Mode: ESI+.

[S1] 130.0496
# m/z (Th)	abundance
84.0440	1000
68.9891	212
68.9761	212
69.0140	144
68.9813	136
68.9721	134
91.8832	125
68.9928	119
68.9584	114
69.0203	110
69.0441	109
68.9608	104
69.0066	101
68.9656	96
Losses from the precursor: CH2O2 to 84.0440. Ion formula C5H8NO3+; adduct and structure open. Possibly formed in the source. Some main peaks are unassigned, so the spectrum may be mixed. Elutes at 166 s.

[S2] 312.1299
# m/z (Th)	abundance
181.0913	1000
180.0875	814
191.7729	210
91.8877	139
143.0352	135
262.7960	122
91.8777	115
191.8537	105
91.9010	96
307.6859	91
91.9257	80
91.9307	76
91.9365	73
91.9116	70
Losses from the precursor: C5H8O4 to 180.0875. Ion formula C12H18N5O5+; adduct and structure open. Some main peaks are unassigned, so the spectrum may be mixed. Elutes at 169 s.

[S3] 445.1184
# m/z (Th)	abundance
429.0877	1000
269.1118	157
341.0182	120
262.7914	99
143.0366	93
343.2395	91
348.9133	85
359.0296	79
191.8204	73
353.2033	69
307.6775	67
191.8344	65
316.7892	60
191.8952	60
Reads as siloxane background ion. A better scan would help confirm this. Confidence 0.93. Elutes at 172 s.

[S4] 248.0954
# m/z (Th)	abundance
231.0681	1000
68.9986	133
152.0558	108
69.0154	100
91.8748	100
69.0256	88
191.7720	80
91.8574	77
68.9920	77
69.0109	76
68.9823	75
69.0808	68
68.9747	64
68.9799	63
Losses from the precursor: NH3 to 231.0681. Elutes at 192 s.

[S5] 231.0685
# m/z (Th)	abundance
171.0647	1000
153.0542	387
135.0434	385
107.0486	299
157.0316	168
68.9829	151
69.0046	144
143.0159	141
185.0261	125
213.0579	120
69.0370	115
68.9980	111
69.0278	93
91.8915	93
Losses from the precursor: H2O to 213.0579, C2H6O to 185.0261. Tentative composition C10H15O4S+. The call may need more than this one scan. Confidence 0.71. Elutes at 193 s.

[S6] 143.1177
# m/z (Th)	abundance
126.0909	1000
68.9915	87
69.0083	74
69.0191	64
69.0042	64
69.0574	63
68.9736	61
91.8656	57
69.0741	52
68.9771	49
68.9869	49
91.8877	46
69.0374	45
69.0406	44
Losses from the precursor: NH3 to 126.0909. Likely formula C7H14N2O ([M+H]+, ion C7H15N2O+). Confidence 0.71. Elutes at 197 s.

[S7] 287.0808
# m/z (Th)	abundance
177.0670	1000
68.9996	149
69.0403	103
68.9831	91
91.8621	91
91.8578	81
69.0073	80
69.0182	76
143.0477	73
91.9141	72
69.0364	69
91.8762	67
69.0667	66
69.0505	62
Tentative composition C9H21O6P2+. Confidence 0.57. Elutes at 212 s.
Possible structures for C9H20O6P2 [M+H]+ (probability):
CCC1(COP(C)(=O)OC)COP(C)(=O)OC1 (0.38)
not listed (0.62)

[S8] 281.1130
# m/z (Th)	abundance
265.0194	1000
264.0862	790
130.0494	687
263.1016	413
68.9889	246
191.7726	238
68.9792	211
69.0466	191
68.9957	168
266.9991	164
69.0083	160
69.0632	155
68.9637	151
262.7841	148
Losses from the precursor: NH3 to 264.0862, H2O to 263.1016. Tentative composition C13H17N2O5+. A better scan would help confirm this. Some main peaks are unassigned, so the spectrum may be mixed. Elutes at 213 s.

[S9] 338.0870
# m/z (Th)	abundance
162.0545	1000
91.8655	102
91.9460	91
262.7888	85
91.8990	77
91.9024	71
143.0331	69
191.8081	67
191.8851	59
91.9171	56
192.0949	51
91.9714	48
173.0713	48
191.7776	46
Losses from the precursor: C6H8O6 to 162.0545. Tentative composition C15H16NO8+. A better scan would help confirm this. Confidence 0.78. Elutes at 220 s.

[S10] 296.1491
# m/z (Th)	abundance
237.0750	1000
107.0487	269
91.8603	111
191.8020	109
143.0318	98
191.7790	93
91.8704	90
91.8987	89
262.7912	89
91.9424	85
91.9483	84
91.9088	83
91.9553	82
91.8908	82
Losses from the precursor: C3H9N to 237.0750. Tentative composition C15H22NO5+. Confidence 0.81. Elutes at 227 s.

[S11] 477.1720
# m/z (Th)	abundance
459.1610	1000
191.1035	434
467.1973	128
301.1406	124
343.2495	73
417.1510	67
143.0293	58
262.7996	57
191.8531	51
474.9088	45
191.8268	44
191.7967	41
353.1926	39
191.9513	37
Losses from the precursor: H2O to 459.1610, C6H8O6 to 301.1406. Ranked ion formulas (unconfirmed): C22H30NaO10+ 0.34. Elutes at 229 s.

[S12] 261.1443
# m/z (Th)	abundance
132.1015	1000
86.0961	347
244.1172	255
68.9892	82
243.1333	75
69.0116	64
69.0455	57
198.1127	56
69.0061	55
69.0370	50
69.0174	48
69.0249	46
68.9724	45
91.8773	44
Losses from the precursor: NH3 to 244.1172, C5H7NO3 to 132.1015. Likely gamma-Glutamylleucine, CC(C)CC(NC(=O)CCC(N)C(=O)O)C(=O)O or a close isomer (C11H20N2O5, [M+H]+). Likely class: Carboxylic acids and derivatives. Confidence 0.74. Elutes at 230 s.
Possible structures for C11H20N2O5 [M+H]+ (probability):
gamma-Glutamylleucine, CC(C)CC(NC(=O)CCC(N)C(=O)O)C(=O)O (0.43)
gamma-Glu-Ile, CCC(C)C(NC(=O)CCC(N)C(=O)O)C(=O)O (0.17)
not listed (0.40)

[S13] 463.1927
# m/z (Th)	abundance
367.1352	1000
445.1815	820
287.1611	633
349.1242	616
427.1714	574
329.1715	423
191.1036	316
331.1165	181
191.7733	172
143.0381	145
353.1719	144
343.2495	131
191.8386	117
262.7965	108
Losses from the precursor: H2O to 445.1815, 2 H2O to 427.1714, C6H8O6 to 287.1611. Elutes at 232 s.

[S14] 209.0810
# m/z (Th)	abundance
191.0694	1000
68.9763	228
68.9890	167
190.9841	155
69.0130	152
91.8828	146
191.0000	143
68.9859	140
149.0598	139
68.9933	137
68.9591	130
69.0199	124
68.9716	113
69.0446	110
Losses from the precursor: H2O to 191.0694, C2H4O2 to 149.0598. Peaks explained: 191.0694 C11H11O3+, 149.0598 C9H9O2+. Ion formula C11H13O4+; adduct and structure open. Some main peaks are unassigned, so the spectrum may be mixed. Elutes at 238 s.

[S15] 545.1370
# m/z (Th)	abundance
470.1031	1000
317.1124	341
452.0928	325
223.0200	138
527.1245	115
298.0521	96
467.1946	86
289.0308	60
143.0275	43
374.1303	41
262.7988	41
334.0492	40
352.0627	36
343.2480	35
Losses from the precursor: H2O to 527.1245, C2H5NO2 to 470.1031. Main product ions: 470.1031 C19H24N3O7S2+, 452.0928 C19H22N3O6S2+. Likely formula C21H28N4O9S2 ([M+H]+, ion C21H29N4O9S2+). Likely class: Carboxylic acids and derivatives. Confidence 0.86. Elutes at 273 s.
Possible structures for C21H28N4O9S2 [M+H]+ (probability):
NC(CSSCC(NC(=O)CCC(NC(=O)Cc1ccccc1)C(=O)O)C(=O)NCC(=O)O)C(=O)O (in silico) (0.17)
not listed (0.83)

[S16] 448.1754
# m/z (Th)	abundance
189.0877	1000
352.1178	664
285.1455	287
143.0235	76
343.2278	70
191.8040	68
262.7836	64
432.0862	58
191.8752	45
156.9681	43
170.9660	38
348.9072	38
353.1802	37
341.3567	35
No confident match or formula. Elutes at 275 s.

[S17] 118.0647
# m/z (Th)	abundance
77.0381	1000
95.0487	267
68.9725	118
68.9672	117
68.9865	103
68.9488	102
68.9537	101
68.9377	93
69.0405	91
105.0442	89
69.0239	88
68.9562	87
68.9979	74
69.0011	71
Tentative composition C8H8N+. The call may need more than this one scan. Confidence 0.62. Elutes at 287 s.

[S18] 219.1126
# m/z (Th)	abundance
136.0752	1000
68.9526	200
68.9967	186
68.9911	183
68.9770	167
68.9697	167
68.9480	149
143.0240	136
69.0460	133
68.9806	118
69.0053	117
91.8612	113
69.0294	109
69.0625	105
Likely formula C12H14N2O2 ([M+H]+, ion C12H15N2O2+). Some main peaks are unassigned, so the spectrum may be mixed. Elutes at 292 s.

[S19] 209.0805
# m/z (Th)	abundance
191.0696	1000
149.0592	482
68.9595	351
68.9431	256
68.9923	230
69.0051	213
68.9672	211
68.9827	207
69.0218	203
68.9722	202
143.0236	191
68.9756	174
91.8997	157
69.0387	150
Losses from the precursor: H2O to 191.0696, C2H4O2 to 149.0592. Likely formula C11H12O4 ([M+H]+, ion C11H13O4+). Some main peaks are unassigned, so the spectrum may be mixed. Elutes at 294 s.

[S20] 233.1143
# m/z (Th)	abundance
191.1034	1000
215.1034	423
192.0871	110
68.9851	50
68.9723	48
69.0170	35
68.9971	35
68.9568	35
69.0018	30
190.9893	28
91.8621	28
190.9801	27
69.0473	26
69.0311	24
Losses from the precursor: H2O to 215.1034, C2H2O to 191.1034. Assigned ions: 215.1034 C10H11N6+, 192.0871 C8H10N5O+, 191.1034 C8H11N6+. Tentative composition C10H13N6O+. Confidence 0.57. Elutes at 296 s.
Possible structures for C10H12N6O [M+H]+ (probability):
CC(=O)Nc1nc(NC2CC2)c2[nH]cnc2n1 (in silico) (0.10)
not listed (0.90)

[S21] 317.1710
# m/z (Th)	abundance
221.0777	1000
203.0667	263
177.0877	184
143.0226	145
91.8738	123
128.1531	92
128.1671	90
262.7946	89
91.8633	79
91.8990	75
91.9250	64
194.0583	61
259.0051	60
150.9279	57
Ion formula C14H25N2O6+; adduct and structure open. A better scan would help confirm this. Elutes at 308 s.

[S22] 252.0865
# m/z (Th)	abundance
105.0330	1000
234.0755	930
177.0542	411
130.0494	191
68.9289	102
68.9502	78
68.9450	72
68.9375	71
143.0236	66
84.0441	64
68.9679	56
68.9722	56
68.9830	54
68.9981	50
Losses from the precursor: H2O to 234.0755, C2H5NO2 to 177.0542. Tentatively 2-(phenylcarbonylamino)pentanedioic acid, O=C(O)CCC(NC(=O)c1ccccc1)C(=O)O or a related isomer (C12H13NO5, [M+H]+). A better scan would help confirm this. Confidence 0.53. Elutes at 310 s.
Possible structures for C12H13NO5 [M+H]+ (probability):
2-(phenylcarbonylamino)pentanedioic acid, O=C(O)CCC(NC(=O)c1ccccc1)C(=O)O (0.35)
not listed (0.65)

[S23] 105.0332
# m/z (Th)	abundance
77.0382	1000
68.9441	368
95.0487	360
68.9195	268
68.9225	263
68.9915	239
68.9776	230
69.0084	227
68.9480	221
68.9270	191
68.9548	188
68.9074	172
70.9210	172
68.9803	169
Losses from the precursor: CO to 77.0382. Ion formula C7H5O+; adduct and structure open. A better scan would help confirm this. Some main peaks are unassigned, so the spectrum may be mixed. Elutes at 312 s.

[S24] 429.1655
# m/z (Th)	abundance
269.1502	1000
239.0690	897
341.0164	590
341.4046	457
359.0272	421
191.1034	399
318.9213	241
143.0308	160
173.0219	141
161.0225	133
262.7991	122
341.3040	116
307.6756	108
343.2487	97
Tentative composition C18H22ClN10O+. A better scan would help confirm this. Confidence 0.69. Elutes at 325 s.

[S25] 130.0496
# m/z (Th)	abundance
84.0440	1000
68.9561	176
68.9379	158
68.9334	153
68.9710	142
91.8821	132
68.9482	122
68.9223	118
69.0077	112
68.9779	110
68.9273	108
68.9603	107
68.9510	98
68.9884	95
Losses from the precursor: CH2O2 to 84.0440. Ion formula C5H8NO3+; adduct and structure open. Some main peaks are unassigned, so the spectrum may be mixed. Elutes at 332 s.

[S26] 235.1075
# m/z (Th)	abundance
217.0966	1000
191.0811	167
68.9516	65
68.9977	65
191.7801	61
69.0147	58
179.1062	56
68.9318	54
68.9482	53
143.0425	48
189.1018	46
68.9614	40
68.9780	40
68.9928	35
Losses from the precursor: H2O to 217.0966. Likely formula C12H14N2O3 ([M+H]+, ion C12H15N2O3+). Confidence 0.75. Elutes at 351 s.

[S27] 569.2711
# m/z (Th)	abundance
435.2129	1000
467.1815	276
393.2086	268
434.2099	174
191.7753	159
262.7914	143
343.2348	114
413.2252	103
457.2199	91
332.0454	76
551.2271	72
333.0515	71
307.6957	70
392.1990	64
Fragment formulas: 435.2129 C25H32NaO5+, 393.2086 C16H34NaO9+. Tentative composition C30H42NaO9+. Confidence 0.55. Elutes at 354 s.

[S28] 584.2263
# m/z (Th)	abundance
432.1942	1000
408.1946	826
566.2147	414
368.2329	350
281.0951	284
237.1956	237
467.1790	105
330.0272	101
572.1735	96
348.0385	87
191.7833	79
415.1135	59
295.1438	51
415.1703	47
Losses from the precursor: H2O to 566.2147, C6H8O6 to 408.1946. Ranked ion formulas (unconfirmed): C26H38N3O10S+ 0.52. The first would be C26H37N3O10S as [M+H]+. Elutes at 355 s.

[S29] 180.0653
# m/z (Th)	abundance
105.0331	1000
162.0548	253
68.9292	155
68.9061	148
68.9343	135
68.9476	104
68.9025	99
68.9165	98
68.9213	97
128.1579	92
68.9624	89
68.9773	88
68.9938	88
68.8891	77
Losses from the precursor: H2O to 162.0548, C2H5NO2 to 105.0331. Fragment formulas: 162.0548 C9H8NO2+, 105.0331 C7H5O+. Tentatively Hippuric acid, O=C(O)CNC(=O)c1ccccc1 or a related isomer (C9H9NO3, [M+H]+). Confidence 0.66. Elutes at 356 s.
Possible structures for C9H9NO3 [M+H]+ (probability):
Hippuric acid, O=C(O)CNC(=O)c1ccccc1 (0.30)
not listed (0.70)

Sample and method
Organism: Homo sapiens
Mass spectrometer: LTQ Orbitrap
This injection: time: 240 min; treatment: blueberry (Vaccinium corymbosum) supplement; method: positive ionization, DDA, LTQ Orbitrap; material: urine
Dataset: FBMN Bilberry Blueberry Intervention Human Trial Urine
